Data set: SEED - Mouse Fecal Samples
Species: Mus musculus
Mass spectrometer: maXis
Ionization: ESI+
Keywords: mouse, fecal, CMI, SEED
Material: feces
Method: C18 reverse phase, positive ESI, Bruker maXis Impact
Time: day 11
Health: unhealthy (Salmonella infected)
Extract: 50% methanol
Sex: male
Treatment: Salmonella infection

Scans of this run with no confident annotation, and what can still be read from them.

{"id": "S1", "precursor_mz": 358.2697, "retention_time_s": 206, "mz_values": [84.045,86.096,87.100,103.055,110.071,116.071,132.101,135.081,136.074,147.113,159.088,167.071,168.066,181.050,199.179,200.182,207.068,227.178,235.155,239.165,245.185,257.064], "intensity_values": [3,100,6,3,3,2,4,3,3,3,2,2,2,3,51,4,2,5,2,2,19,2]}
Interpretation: Likely formula C18H35N3O4 ([M+H]+, ion C18H36N3O4+). Confidence 0.97.
Candidates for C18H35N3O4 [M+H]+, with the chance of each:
Leu-leu-leu, CC(C)CC(N)C(=O)NC(CC(C)C)C(=O)NC(CC(C)C)C(=O)O 0.15
Ile-Ile-Ile, CCC(C)C(N)C(=O)NC(C(=O)NC(C(=O)O)C(C)CC)C(C)CC 0.04
not listed 0.81
Fragment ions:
245.185 C12H25N2O3+
227.178 C17H23+
199.179 C11H23N2O+
132.101 C6H14NO2+
86.096 C5H12N+

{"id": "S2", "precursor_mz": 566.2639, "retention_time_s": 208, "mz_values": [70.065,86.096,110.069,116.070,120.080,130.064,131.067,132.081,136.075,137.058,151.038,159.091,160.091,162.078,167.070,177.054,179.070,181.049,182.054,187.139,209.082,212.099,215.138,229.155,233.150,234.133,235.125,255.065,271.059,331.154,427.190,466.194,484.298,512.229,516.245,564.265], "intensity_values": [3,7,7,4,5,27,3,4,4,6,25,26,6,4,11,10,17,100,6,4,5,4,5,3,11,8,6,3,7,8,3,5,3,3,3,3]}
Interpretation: Low-mass fragments fit 167.070 C9H11O3+, 159.091 C10H11N2+, 120.080 C8H10N+, 86.096 C5H12N+. Commonly read as 159.091 (tryptophan immonium), though other structures fit.

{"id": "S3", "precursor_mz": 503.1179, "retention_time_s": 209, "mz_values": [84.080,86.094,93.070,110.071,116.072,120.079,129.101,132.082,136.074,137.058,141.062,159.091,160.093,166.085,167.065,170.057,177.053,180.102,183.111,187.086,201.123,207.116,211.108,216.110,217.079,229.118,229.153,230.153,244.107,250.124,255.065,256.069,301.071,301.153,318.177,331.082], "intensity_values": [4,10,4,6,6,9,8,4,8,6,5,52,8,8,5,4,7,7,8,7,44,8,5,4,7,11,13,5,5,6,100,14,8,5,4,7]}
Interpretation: Ion formula C24H23O12+; adduct and structure open. This scan alone may not settle the call. Some main peaks are unassigned, so the spectrum may be mixed.

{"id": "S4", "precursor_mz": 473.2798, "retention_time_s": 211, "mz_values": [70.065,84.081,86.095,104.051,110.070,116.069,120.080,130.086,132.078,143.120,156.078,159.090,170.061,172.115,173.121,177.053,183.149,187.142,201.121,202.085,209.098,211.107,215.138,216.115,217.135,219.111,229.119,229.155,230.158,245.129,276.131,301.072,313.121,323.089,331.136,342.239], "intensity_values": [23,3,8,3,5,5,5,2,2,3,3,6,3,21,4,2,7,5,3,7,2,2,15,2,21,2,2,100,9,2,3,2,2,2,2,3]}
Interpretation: Likely formula C22H40N4O5S ([M+H]+, ion C22H41N4O5S+). Confidence 0.84.
Fragment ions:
229.155 C11H21N2O3+
217.135 C10H21N2OS+
215.138 C10H19N2O3+
202.085 C12H12NO2+
183.149 C10H19N2O+
172.115 C9H18NS+
159.090 C10H11N2+
120.080 C8H10N+
110.070 C5H8N3+
86.095 C5H12N+
70.065 C4H8N+

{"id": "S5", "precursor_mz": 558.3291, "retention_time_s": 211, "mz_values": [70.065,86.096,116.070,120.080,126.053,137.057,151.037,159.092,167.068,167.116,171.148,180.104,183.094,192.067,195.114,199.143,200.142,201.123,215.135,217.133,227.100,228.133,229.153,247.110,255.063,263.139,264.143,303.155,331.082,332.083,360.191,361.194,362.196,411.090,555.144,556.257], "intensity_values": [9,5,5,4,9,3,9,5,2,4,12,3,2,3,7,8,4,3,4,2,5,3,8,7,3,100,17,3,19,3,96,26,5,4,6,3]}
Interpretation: [M+H]+ of C29H43N5O6; probably CC(C)C(N)C(=O)NC(C(=O)N1CCCC1C(=O)N1CCCC1C(=O)NC(Cc1ccccc1)C(=O)O)C(C)C or a near isomer. Class: Polypeptides. Confidence 0.76.
Candidates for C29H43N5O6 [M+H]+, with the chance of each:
CC(C)C(N)C(=O)NC(C(=O)N1CCCC1C(=O)N1CCCC1C(=O)NC(Cc1ccccc1)C(=O)O)C(C)C 0.76
not listed 0.24
Fragment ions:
263.139 C14H19N2O3+
247.110 C18H15O+
229.153 C11H21N2O3+
199.143 C10H19N2O2+
171.148 C9H19N2O+
167.116 C9H15N2O+
151.037 C8H7O3+
120.080 C8H10N+
116.070 C5H10NO2+
86.096 C5H12N+
70.065 C4H8N+

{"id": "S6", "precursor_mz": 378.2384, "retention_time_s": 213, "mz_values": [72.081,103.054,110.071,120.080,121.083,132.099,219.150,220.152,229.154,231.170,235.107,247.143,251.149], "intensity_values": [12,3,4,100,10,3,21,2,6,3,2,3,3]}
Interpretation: Likely formula C20H31N3O4 ([M+H]+, ion C20H32N3O4+). Confidence 0.97.
Candidates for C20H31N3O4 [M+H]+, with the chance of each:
Phe-Val-Ile, CCC(C)C(NC(=O)C(NC(=O)C(N)Cc1ccccc1)C(C)C)C(=O)O 0.05
Phe-Leu-Val, CC(C)CC(NC(=O)C(N)Cc1ccccc1)C(=O)NC(C(=O)O)C(C)C 0.05
Phe-Ile-Val, CCC(C)C(NC(=O)C(N)Cc1ccccc1)C(=O)NC(C(=O)O)C(C)C 0.04
not listed 0.86
Fragment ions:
229.154 C11H21N2O3+
120.080 C8H10N+
72.081 C4H10N+

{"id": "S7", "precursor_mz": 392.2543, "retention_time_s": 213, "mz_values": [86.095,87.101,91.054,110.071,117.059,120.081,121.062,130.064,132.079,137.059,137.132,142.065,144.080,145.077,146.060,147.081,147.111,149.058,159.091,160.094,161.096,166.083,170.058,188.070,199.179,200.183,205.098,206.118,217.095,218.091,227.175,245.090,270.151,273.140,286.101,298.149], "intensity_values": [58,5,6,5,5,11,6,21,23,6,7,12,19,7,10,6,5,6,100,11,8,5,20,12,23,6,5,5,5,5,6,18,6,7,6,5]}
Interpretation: Ion formula probably C21H34N3O4+. Confidence 0.62.
Candidates, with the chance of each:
Leu-Leu-Phe, CC(C)CC(N)C(=O)NC(CC(C)C)C(=O)NC(Cc1ccccc1)C(=O)O as [M+H]+ 0.12
2-(10-hydroxydecanoylamino)-3-(1H-indol-3-yl)propanoic acid, O=C(CCCCCCCCCO)NC(Cc1c[nH]c2ccccc12)C(=O)O as [M+NH4]+ (in silico) 0.04
Leu-Ile-Phe, CCC(C)C(NC(=O)C(N)CC(C)C)C(=O)NC(Cc1ccccc1)C(=O)O as [M+H]+ 0.03
not listed 0.81
Fragment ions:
227.175 C12H23N2O2+
218.091 C11H12N3O2+
217.095 C12H13N2O2+
199.179 C11H23N2O+
188.070 C11H10NO2+
159.091 C10H11N2+
149.058 C9H9O2+
146.060 C9H8NO+
144.080 C10H10N+
142.065 C10H8N+
137.132 C10H17+
137.059 C8H9O2+
130.064 C9H8N+
110.071 C5H8N3+
91.054 C7H7+
86.095 C5H12N+

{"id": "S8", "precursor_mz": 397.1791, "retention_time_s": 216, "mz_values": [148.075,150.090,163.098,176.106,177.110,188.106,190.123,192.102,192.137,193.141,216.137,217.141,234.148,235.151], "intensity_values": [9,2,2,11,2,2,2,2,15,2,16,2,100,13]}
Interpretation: Ion formula probably C19H29N2O5S+. Confidence 0.56.
Fragment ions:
234.148 C14H20NO2+
216.137 C14H18NO+
192.137 C12H18NO+
176.106 C11H14NO+
148.075 C9H10NO+

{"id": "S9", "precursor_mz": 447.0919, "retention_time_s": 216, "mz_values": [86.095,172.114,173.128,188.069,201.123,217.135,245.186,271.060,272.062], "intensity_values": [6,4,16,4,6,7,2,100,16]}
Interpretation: Ion formula C21H19O11+; adduct and structure open. This scan alone may not settle the call. Confidence 0.95.
Fragment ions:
271.060 C15H11O5+

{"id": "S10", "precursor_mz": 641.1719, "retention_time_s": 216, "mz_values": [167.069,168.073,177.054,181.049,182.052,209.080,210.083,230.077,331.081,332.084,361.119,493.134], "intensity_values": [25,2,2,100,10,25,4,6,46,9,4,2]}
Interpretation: Ion formula probably C28H33O17+. Confidence 0.67.
Fragment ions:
331.081 C17H15O7+
209.080 C11H13O4+
181.049 C9H9O4+
167.069 C9H11O3+

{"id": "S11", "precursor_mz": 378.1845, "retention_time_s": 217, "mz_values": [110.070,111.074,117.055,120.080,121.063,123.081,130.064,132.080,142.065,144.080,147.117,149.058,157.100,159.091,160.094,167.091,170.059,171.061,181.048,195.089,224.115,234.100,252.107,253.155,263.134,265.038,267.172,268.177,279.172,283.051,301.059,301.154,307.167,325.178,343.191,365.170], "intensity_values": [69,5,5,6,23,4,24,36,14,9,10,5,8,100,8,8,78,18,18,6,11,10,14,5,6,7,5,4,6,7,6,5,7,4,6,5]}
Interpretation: Low-mass fragments fit 159.091 C10H11N2+, 157.100 C12H13+, 147.117 C11H15+, 144.080 C10H10N+, 132.080 C9H10N+, 130.064 C9H8N+, 120.080 C8H10N+. Commonly read as 159.091 (tryptophan immonium), 130.064 (indole methylene), though other structures fit.

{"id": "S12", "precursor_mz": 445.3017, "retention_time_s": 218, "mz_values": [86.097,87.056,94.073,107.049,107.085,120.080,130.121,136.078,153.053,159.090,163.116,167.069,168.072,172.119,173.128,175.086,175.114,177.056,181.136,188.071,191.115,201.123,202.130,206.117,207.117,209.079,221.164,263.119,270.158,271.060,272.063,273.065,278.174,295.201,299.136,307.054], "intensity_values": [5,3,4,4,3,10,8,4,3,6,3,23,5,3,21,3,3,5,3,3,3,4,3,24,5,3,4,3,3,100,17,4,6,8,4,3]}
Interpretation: Ion formula C21H41N4O6+; adduct and structure open. This scan alone may not settle the call. Some main peaks are unassigned, so the spectrum may be mixed.

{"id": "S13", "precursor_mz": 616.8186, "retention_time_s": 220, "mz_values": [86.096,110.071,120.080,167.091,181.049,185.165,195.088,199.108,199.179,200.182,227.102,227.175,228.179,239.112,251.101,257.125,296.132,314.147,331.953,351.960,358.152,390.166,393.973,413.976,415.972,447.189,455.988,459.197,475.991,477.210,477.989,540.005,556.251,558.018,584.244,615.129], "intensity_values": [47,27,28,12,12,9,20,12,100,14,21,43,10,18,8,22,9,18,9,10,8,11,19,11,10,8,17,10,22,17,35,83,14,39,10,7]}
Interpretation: Low-mass fragments fit 120.080 C8H10N+, 86.096 C5H12N+. Commonly read as 120.080 (phenylalanine immonium), 86.096 (leucine or isoleucine immonium), though other structures fit.

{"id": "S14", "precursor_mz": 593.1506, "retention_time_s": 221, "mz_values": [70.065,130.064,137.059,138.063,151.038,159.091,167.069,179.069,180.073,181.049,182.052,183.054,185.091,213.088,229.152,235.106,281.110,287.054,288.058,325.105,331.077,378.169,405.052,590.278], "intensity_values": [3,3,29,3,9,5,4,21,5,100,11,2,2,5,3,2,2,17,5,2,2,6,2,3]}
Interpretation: Ion formula probably C27H29O15+. Confidence 0.53.
Fragment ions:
287.054 C15H11O6+
181.049 C9H9O4+
179.069 C10H11O3+
151.038 C8H7O3+
137.059 C8H9O2+

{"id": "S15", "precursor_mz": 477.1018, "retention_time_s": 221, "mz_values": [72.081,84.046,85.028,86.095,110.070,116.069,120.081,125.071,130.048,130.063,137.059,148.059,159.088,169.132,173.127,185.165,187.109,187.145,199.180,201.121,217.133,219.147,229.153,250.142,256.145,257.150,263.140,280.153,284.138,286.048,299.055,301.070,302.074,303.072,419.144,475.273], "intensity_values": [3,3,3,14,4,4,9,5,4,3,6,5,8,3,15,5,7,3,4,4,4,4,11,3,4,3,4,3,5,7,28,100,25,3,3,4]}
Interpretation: Neutral losses: C6H8O6 to 301.070. Low-mass fragments fit 120.081 C8H10N+, 86.095 C5H12N+. Tentative formulas, best first: C16H22N4O11P+ (100% of fragment height).

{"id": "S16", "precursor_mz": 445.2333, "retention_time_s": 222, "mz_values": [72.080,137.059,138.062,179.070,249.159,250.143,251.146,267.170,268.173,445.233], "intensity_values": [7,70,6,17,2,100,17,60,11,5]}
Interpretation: Tentatively JBIR-94, COc1cc(CCC(=O)NCCCCNC(=O)CCc2ccc(O)c(OC)c2)ccc1O (C24H32N2O6, [M+H]+). Class: Phenols. Confidence 0.69.
Candidates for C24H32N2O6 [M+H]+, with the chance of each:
JBIR-94, COc1cc(CCC(=O)NCCCCNC(=O)CCc2ccc(O)c(OC)c2)ccc1O 0.69
not listed 0.31
Fragment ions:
445.233 C24H33N2O6+ precursor
267.170 C14H23N2O3+
250.143 C14H20NO3+
179.070 C10H11O3+
137.059 C8H9O2+
72.080 C4H10N+
